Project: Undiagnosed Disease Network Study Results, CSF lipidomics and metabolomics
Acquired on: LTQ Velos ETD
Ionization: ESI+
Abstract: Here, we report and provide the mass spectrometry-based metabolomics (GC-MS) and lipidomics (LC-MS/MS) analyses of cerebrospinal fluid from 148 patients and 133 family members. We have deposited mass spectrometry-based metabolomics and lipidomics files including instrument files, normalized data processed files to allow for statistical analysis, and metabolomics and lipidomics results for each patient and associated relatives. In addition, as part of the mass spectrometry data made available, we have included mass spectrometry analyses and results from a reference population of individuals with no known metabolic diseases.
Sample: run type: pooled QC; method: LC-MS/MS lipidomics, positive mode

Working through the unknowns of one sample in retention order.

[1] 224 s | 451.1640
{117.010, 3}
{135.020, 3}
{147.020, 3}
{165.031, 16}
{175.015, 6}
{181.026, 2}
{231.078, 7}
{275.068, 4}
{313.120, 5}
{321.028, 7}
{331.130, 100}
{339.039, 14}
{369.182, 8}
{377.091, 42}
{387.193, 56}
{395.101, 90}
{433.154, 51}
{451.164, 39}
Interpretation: Ranked ion formulas (unconfirmed): C19H33O8P2+ (score 0.55, explains 100%). Top candidate: [M+H]+ of C19H32O8P2. Assuming C19H33O8P2+: main product ions: 433.154 C19H31O7P2+, 395.101 C15H25O8P2+, 377.091 C15H23O7P2+, 369.182 C19H30O5P+, 339.039 C11H17O8P2+, 321.028 C11H15O7P2+, 313.120 C15H22O5P+, 231.078 C10H16O4P+, 175.015 C6H8O4P+, 165.031 C5H10O4P+. Losses from the precursor: H2O to 433.154, C4H8 to 395.101.

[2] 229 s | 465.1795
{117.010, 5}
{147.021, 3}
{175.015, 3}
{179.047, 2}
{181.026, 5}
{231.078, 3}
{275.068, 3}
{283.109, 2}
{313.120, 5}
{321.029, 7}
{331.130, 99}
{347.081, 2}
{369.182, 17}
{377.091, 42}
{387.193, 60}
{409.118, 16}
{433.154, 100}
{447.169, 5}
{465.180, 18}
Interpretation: Losses from the precursor: CH4O to 433.154, C4H8 to 409.118.

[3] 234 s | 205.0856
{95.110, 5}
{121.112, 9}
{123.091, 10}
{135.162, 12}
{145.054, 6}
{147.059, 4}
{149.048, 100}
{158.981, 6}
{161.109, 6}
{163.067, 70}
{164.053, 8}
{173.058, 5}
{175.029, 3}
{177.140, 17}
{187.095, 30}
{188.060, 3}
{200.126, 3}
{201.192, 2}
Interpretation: Tentative composition C12H13O3+. A better scan would help confirm this. Some main peaks are unassigned, so the spectrum may be mixed.

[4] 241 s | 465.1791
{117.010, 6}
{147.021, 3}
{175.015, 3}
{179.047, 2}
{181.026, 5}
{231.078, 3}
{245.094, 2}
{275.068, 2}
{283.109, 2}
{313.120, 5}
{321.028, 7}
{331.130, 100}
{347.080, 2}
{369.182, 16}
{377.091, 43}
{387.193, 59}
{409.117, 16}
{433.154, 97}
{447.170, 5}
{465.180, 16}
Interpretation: Ranked ion formulas (unconfirmed): C20H35O8P2+ (score 0.82, explains 100%). Top candidate: [M+H]+ of C20H34O8P2. Assuming C20H35O8P2+: fragments: 447.170 C20H33O7P2+, 433.154 C19H31O7P2+, 409.117 C16H27O8P2+, 377.091 C15H23O7P2+, 369.182 C19H30O5P+, 321.028 C11H15O7P2+, 313.120 C15H22O5P+, 181.026 C5H10O5P+. Losses from the precursor: CH4O to 433.154, C4H8 to 409.117.

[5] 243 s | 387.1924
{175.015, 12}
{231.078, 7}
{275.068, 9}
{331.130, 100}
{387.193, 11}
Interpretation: Ranked ion formulas (unconfirmed): C19H32O6P+ (score 0.41, explains 100%). Losses from the precursor: C4H8 to 331.130.

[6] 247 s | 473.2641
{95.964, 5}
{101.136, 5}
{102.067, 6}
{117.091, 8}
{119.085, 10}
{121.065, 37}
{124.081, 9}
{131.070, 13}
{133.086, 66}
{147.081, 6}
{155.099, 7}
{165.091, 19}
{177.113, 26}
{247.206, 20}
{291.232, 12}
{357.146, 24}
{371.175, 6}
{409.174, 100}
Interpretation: Low-mass fragments fit 165.091 C10H13O2+, 133.086 C6H13O3+, 131.070 C6H11O3+, 121.065 C8H9O+, 119.085 C9H11+, 117.091 C6H13O2+. Often a marker: 133.086 (polyethylene glycol unit); isomers are possible.

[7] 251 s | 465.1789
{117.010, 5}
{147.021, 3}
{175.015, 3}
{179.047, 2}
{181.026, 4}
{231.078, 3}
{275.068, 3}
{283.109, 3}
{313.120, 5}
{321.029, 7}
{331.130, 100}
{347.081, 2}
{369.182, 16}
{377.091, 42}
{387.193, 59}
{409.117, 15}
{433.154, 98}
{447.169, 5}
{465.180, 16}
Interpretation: Ranked ion formulas (unconfirmed): C20H35O8P2+ (score 0.83, explains 100%). Top candidate: [M+H]+ of C20H34O8P2. Assuming C20H35O8P2+: assigned ions: 447.169 C20H33O7P2+, 433.154 C19H31O7P2+, 409.117 C16H27O8P2+, 377.091 C15H23O7P2+, 369.182 C19H30O5P+, 321.029 C11H15O7P2+, 313.120 C15H22O5P+, 181.026 C5H10O5P+. Losses from the precursor: CH4O to 433.154, C4H8 to 409.117.

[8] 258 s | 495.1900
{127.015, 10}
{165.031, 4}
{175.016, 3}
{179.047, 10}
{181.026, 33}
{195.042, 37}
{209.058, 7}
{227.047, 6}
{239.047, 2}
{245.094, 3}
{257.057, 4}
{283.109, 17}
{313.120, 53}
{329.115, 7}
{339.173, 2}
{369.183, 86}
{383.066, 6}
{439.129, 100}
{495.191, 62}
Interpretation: Ranked ion formulas (unconfirmed): C21H37O9P2+ (score 0.80, explains 100%). Top candidate: [M+H]+ of C21H36O9P2. Assuming C21H37O9P2+: main product ions: 439.129 C17H29O9P2+, 383.066 C13H21O9P2+, 369.183 C19H30O5P+, 329.115 C15H22O6P+, 313.120 C15H22O5P+, 283.109 C14H20O4P+, 227.047 C10H12O4P+, 209.058 C7H14O5P+, 195.042 C6H12O5P+, 181.026 C5H10O5P+, 179.047 C6H12O4P+, 127.015 C2H8O4P+. Losses from the precursor: C4H8 to 439.129.

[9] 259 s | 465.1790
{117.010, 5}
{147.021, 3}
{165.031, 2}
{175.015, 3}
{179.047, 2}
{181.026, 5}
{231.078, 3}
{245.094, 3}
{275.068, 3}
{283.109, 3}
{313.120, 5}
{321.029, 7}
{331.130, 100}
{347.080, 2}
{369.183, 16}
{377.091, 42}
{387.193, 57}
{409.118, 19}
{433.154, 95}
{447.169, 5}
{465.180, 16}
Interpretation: Ranked ion formulas (unconfirmed): C20H35O8P2+ (score 0.82, explains 100%). Top candidate: [M+H]+ of C20H34O8P2. Assuming C20H35O8P2+: peaks explained: 447.169 C20H33O7P2+, 433.154 C19H31O7P2+, 409.118 C16H27O8P2+, 377.091 C15H23O7P2+, 369.183 C19H30O5P+, 321.029 C11H15O7P2+, 313.120 C15H22O5P+, 181.026 C5H10O5P+. Losses from the precursor: CH4O to 433.154, C4H8 to 409.118.

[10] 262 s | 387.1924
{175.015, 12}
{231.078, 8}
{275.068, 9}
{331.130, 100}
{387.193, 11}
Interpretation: Ranked ion formulas (unconfirmed): C19H32O6P+ (score 0.54, explains 100%). Assuming C19H32O6P+: assigned ions: 331.130 C15H24O6P+, 275.068 C11H16O6P+, 231.078 C10H16O4P+, 175.015 C6H8O4P+. Losses from the precursor: C4H8 to 331.130.

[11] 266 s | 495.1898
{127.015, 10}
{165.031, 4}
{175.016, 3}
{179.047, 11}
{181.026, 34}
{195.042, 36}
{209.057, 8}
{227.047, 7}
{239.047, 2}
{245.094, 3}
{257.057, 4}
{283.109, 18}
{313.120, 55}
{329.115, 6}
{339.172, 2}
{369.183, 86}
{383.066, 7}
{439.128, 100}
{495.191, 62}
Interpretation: Ranked ion formulas (unconfirmed): C21H37O9P2+ (score 0.85, explains 100%). Top candidate: [M+H]+ of C21H36O9P2. Assuming C21H37O9P2+: assigned ions: 439.128 C17H29O9P2+, 383.066 C13H21O9P2+, 369.183 C19H30O5P+, 329.115 C15H22O6P+, 313.120 C15H22O5P+, 283.109 C14H20O4P+, 227.047 C10H12O4P+, 209.057 C7H14O5P+, 195.042 C6H12O5P+, 181.026 C5H10O5P+, 179.047 C6H12O4P+, 165.031 C5H10O4P+, 127.015 C2H8O4P+. Losses from the precursor: C4H8 to 439.128.

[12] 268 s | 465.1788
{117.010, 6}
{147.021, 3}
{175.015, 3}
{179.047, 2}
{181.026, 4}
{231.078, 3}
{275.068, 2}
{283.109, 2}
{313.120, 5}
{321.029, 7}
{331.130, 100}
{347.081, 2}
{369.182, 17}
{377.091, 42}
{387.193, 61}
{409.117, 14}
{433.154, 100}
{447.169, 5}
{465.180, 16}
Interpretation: Ranked ion formulas (unconfirmed): C20H35O8P2+ (score 0.83, explains 100%). Top candidate: [M+H]+ of C20H34O8P2. Assuming C20H35O8P2+: fragment formulas: 447.169 C20H33O7P2+, 433.154 C19H31O7P2+, 409.117 C16H27O8P2+, 377.091 C15H23O7P2+, 369.182 C19H30O5P+, 321.029 C11H15O7P2+, 313.120 C15H22O5P+, 181.026 C5H10O5P+. Losses from the precursor: CH4O to 433.154, C4H8 to 409.117.

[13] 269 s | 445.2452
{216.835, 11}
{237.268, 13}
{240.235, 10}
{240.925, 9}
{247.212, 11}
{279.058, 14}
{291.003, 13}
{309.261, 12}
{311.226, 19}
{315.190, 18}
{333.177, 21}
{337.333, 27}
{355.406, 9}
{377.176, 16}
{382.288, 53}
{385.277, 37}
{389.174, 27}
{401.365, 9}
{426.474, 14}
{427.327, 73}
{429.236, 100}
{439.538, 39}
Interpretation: Tentative composition C24H29N8O+. Another ion of the same compound would help confirm this. Some main peaks are unassigned, so the spectrum may be mixed.

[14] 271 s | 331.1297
{101.060, 6} = C5H9O2+
{145.104, 2}
{175.015, 64} = C6H8O4P+
{181.026, 2}
{186.058, 3}
{227.047, 6} = C10H12O4P+
{231.078, 20} = C10H16O4P+
{275.068, 19} = C11H16O6P+ loss of C4H8
{331.131, 100} = C15H24O6P+ precursor
Interpretation: Tentative composition C15H24O6P+.
Ranked candidates for C15H23O6P [M+H]+: CCCCOP(=O)(OCC1(CO)COC1)Oc1ccccc1 (in silico) (0.15) | something else (0.85)

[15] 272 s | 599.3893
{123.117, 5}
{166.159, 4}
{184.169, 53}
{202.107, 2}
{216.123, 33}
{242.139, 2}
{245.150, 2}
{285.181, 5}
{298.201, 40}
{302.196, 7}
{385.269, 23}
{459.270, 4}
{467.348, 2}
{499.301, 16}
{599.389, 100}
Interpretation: Ranked ion formulas (unconfirmed): C31H55N2O9+ (score 0.31, explains 100%). Low-mass fragments fit 166.159 C11H20N+, 123.117 C9H15+.
